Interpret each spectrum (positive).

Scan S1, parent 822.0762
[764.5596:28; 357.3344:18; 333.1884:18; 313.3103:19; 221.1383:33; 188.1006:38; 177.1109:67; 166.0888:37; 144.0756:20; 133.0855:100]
No confident match or formula. Eluted at 818 s.

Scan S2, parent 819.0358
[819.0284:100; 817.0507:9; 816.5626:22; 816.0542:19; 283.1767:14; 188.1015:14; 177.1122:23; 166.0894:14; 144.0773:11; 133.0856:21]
No annotation. Eluted at 1163 s.

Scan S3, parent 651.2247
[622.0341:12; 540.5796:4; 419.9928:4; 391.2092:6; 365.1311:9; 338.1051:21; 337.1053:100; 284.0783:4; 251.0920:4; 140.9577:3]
Tentative composition C36H36NaO10+. Eluted at 1093 s.

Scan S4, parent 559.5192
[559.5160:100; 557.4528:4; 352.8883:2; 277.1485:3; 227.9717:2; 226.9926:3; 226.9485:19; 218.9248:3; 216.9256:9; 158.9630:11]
Likely inorganic or metal-containing ion. This scan alone may not settle the call. Eluted at 1222 s.

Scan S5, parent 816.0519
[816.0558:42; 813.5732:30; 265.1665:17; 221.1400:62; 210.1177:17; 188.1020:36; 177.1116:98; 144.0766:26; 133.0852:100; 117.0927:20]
Low-mass fragments fit 117.0927 C6H13O2+. Eluted at 1160 s.

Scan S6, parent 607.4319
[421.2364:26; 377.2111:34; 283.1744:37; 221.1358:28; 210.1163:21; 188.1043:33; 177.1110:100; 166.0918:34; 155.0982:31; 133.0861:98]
Peaks explained: 421.2364 C20H38O7P+, 377.2111 C18H34O6P+. Tentative composition C32H64O8P+. Eluted at 1176 s.

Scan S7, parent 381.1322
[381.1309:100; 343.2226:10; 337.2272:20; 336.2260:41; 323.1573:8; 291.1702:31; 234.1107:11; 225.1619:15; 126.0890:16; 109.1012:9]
Tentative composition C17H21N2O8+. The call may need more than this one scan. Eluted at 1152 s.

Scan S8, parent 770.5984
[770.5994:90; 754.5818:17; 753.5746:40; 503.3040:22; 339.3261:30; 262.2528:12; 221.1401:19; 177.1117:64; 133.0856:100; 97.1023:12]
Losses from the precursor: NH3 to 753.5746. Low-mass fragments fit 97.1023 C7H13+. Eluted at 790 s.

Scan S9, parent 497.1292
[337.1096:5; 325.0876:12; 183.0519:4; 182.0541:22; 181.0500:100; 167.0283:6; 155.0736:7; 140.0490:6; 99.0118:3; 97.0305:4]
Tentative composition C22H25O13+. This scan alone may not settle the call. Eluted at 1093 s.

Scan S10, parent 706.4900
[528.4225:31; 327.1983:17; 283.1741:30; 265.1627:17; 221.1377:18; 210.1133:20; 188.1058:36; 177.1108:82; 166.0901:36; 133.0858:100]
Unknown. Eluted at 1139 s.

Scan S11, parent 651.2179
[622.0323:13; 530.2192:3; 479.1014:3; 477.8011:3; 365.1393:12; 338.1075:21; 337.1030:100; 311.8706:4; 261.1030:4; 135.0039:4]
Tentative composition C36H36NaO10+. Eluted at 909 s.

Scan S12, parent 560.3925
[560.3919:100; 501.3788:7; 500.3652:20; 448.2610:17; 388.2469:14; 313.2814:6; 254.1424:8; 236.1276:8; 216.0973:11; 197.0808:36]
Likely formula C31H55NO6 ([M+Na]+, ion C31H55NNaO6+). Class: Fatty Acyls. This scan alone may not settle the call. Eluted at 763 s.

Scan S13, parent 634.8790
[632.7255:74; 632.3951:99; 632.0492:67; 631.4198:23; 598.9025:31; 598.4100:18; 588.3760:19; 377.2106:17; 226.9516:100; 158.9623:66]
Likely inorganic or metal-containing ion. This scan alone may not settle the call. Eluted at 856 s.

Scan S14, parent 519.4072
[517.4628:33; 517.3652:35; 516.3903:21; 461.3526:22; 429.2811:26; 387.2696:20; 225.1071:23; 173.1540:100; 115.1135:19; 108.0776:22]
Low-mass fragments fit 115.1135 C7H15O+. Eluted at 788 s.

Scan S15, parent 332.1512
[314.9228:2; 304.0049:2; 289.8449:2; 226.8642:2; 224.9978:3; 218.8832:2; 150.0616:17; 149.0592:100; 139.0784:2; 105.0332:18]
Likely Diethylene glycol dibenzoate, O=C(OCCOCCOC(=O)c1ccccc1)c1ccccc1 (C18H18O5, [M+NH4]+). This scan alone may not settle the call. Eluted at 993 s.
Possible structures for C18H18O5 [M+NH4]+ (probability): Diethylene glycol dibenzoate, O=C(OCCOCCOC(=O)c1ccccc1)c1ccccc1: 0.76 | other: 0.24

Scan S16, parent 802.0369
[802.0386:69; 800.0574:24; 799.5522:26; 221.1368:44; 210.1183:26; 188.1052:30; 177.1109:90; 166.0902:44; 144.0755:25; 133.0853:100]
Unknown. Eluted at 814 s.

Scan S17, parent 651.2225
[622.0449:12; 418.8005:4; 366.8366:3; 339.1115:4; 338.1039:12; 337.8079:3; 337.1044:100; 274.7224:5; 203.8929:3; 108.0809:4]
Tentative composition C36H36NaO10+. This scan alone may not settle the call. Eluted at 942 s.

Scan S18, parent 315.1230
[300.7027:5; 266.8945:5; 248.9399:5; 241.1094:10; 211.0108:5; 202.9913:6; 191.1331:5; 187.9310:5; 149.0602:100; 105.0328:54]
Peaks explained: 149.0602 C9H9O2+, 105.0328 C7H5O+. Likely Diethylene glycol dibenzoate, O=C(OCCOCCOC(=O)c1ccccc1)c1ccccc1 (C18H18O5, [M+H]+). Eluted at 891 s.
Possible structures for C18H18O5 [M+H]+ (probability): Diethylene glycol dibenzoate, O=C(OCCOCCOC(=O)c1ccccc1)c1ccccc1: 0.81 | other: 0.19

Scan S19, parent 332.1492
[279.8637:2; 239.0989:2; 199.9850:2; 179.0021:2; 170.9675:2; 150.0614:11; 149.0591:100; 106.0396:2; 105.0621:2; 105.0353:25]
Likely Diethylene glycol dibenzoate, O=C(OCCOCCOC(=O)c1ccccc1)c1ccccc1 (C18H18O5, [M+NH4]+). Class: Benzene and substituted derivatives. This scan alone may not settle the call. Eluted at 957 s.
Possible structures for C18H18O5 [M+NH4]+ (probability): Diethylene glycol dibenzoate, O=C(OCCOCCOC(=O)c1ccccc1)c1ccccc1: 0.89 | other: 0.11

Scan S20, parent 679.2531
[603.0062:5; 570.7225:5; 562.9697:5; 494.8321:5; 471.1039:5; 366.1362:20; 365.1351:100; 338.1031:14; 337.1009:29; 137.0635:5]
Candidate ion formulas, none certain: C40H39O10+ (score 0.20, explains 63%). Eluted at 879 s.

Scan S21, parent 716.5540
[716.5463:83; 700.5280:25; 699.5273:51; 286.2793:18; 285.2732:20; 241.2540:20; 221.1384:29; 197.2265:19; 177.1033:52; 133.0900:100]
Losses from the precursor: NH3 to 699.5273. Fragments: 699.5273 C36H75O12+, 241.2540 C16H33O+, 221.1384 C10H21O5+, 197.2265 C14H29+. Tentative composition C36H78NO12+. Eluted at 748 s.

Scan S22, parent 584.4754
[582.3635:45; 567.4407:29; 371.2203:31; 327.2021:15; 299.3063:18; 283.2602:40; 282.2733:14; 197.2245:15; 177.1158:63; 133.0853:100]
Tentative composition C30H66NO9+. Eluted at 751 s.

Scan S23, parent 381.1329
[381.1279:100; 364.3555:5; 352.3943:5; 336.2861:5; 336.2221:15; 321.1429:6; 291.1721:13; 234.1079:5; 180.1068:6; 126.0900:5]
Tentative composition C17H21N2O8+. The call may need more than this one scan. Eluted at 818 s.

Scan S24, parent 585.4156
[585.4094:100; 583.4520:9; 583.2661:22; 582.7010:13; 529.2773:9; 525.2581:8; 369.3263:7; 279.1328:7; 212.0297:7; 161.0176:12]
Unknown. Eluted at 1199 s.

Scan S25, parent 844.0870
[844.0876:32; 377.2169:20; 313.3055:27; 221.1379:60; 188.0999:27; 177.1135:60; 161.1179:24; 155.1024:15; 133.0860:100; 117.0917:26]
Unassigned. Eluted at 825 s.

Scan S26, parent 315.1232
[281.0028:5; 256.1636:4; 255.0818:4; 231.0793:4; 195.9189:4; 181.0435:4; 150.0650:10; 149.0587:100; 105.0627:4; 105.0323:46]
Likely Diethylene glycol dibenzoate, O=C(OCCOCCOC(=O)c1ccccc1)c1ccccc1 (C18H18O5, [M+H]+). This scan alone may not settle the call. Eluted at 1084 s.
Possible structures for C18H18O5 [M+H]+ (probability): Diethylene glycol dibenzoate, O=C(OCCOCCOC(=O)c1ccccc1)c1ccccc1: 0.83 | other: 0.17

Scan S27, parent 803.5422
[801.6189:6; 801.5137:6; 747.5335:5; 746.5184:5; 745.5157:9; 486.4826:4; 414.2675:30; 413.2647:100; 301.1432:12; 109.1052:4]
Tentative composition C48H76NaO8+. Eluted at 779 s.

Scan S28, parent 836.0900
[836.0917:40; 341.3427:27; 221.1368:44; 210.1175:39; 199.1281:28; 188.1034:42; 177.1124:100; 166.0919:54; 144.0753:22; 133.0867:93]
Unknown. Eluted at 1167 s.

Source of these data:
Organism listed for the study: Colostethus panamansis
MS platform: maXis
Study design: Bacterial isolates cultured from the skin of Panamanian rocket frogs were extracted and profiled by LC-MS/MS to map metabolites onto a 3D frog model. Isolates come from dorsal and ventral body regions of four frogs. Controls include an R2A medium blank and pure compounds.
Extract: ethyl acetate
Setting: ventral skin
Medium: R2A broth
Title: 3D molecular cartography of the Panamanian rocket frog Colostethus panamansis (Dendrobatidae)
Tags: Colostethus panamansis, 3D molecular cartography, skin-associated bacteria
